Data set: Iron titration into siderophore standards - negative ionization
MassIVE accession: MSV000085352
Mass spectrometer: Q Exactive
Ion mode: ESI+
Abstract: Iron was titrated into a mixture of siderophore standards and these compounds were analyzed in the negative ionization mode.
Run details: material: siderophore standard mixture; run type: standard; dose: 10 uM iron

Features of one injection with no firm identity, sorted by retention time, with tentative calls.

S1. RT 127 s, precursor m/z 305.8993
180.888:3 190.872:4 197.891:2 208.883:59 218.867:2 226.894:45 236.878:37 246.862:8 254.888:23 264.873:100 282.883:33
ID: Likely inorganic or metal-containing ion. Estimated probability 0.80.

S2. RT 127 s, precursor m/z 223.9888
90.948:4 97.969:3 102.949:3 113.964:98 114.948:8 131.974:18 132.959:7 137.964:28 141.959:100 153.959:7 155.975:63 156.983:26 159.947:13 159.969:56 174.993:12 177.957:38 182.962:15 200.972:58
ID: Likely inorganic or metal-containing ion. Estimated probability 0.80.

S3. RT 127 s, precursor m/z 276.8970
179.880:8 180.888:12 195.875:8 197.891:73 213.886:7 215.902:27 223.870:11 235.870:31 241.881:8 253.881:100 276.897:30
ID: Likely inorganic or metal-containing ion. Estimated probability 0.80.

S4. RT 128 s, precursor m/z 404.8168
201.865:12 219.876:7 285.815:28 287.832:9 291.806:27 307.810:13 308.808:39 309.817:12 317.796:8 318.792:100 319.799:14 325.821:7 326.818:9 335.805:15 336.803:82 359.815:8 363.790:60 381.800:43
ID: Likely inorganic or metal-containing ion. Estimated probability 0.80.

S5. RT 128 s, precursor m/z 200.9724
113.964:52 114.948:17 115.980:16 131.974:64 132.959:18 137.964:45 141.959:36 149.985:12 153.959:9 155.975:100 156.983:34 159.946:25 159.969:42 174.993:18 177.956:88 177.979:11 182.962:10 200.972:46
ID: Likely inorganic or metal-containing ion. Estimated probability 0.80.

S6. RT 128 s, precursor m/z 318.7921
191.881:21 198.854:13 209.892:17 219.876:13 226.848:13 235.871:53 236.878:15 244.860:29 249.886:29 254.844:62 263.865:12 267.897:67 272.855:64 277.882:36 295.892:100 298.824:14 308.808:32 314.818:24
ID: Likely inorganic or metal-containing ion. Estimated probability 0.65.

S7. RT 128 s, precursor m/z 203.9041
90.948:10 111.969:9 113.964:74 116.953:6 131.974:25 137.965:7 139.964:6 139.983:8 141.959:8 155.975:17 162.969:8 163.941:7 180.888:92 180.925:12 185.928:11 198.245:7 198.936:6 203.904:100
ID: Likely inorganic or metal-containing ion. Estimated probability 0.80.

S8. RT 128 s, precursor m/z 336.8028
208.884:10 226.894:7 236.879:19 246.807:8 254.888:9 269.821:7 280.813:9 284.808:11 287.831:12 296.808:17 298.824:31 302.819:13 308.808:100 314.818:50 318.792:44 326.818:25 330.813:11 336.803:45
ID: Likely inorganic or metal-containing ion. Estimated probability 0.80.

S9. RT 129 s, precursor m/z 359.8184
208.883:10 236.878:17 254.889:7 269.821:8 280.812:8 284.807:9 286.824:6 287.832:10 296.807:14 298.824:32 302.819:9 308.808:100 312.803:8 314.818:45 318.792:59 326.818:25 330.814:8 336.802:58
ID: Likely inorganic or metal-containing ion. Estimated probability 0.80.

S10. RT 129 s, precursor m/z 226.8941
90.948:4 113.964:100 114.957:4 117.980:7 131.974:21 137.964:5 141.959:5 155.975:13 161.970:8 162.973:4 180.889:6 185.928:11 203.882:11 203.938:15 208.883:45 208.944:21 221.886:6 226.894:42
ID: Likely inorganic or metal-containing ion. Estimated probability 0.65.

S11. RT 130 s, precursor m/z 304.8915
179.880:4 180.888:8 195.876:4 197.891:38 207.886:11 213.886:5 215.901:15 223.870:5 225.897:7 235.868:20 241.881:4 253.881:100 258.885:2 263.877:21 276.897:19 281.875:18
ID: Likely inorganic or metal-containing ion. Estimated probability 0.80.

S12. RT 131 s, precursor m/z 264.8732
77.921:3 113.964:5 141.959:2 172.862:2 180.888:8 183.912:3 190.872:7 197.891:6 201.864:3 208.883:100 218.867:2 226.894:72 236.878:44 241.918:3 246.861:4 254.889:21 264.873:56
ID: Likely inorganic or metal-containing ion. Estimated probability 0.80.

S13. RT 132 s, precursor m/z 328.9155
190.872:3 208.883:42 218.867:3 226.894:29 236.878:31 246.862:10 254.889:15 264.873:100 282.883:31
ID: Likely inorganic or metal-containing ion. Estimated probability 0.80.

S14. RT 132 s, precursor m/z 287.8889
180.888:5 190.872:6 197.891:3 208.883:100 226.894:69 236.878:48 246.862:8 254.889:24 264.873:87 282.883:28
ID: Likely inorganic or metal-containing ion. Estimated probability 0.80.

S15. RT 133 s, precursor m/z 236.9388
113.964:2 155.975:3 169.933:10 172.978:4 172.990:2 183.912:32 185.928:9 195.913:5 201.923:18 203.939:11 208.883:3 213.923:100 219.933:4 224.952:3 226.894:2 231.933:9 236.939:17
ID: Likely inorganic or metal-containing ion. Estimated probability 0.80.

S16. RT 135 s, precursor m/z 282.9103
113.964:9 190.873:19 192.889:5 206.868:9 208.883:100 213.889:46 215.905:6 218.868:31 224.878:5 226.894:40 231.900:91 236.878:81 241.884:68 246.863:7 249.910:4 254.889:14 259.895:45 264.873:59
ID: Likely inorganic or metal-containing ion. Estimated probability 0.80.

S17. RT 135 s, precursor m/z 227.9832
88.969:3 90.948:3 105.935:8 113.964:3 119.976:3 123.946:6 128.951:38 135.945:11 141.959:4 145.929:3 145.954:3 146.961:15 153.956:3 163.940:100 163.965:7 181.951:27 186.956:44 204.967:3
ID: Likely inorganic or metal-containing ion. Estimated probability 0.80.

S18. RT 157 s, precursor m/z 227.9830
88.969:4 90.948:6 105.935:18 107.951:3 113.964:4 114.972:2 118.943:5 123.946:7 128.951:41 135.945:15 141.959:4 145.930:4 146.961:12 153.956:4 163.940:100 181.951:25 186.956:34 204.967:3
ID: Likely inorganic or metal-containing ion. Estimated probability 0.80.

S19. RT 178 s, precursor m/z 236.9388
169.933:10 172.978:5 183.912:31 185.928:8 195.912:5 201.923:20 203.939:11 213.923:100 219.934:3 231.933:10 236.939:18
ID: Likely inorganic or metal-containing ion. Estimated probability 0.80.

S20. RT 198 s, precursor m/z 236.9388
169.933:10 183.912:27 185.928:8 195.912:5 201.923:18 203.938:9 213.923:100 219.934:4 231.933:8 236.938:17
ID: Likely inorganic or metal-containing ion. Estimated probability 0.80.

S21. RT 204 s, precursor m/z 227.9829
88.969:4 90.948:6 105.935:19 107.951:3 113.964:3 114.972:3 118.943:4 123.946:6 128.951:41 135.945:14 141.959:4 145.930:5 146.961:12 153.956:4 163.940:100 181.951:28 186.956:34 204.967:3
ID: Likely inorganic or metal-containing ion. Estimated probability 0.80.

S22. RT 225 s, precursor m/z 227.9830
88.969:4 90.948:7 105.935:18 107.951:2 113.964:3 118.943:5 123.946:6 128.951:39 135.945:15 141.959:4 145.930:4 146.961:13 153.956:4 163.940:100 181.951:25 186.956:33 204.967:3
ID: Likely inorganic or metal-containing ion. Estimated probability 0.80.

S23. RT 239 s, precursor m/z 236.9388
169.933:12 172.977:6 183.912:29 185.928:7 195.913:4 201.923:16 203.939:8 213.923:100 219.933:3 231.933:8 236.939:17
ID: Likely inorganic or metal-containing ion. Estimated probability 0.80.

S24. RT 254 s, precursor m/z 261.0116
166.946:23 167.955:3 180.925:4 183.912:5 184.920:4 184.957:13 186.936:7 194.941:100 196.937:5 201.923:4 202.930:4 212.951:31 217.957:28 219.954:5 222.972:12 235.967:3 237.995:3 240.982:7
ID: Likely inorganic or metal-containing ion. Estimated probability 0.80.

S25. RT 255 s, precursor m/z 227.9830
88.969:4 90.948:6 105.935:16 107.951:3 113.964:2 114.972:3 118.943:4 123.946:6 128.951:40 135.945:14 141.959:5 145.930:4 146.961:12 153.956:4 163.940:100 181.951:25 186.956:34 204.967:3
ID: Likely inorganic or metal-containing ion. Estimated probability 0.80.
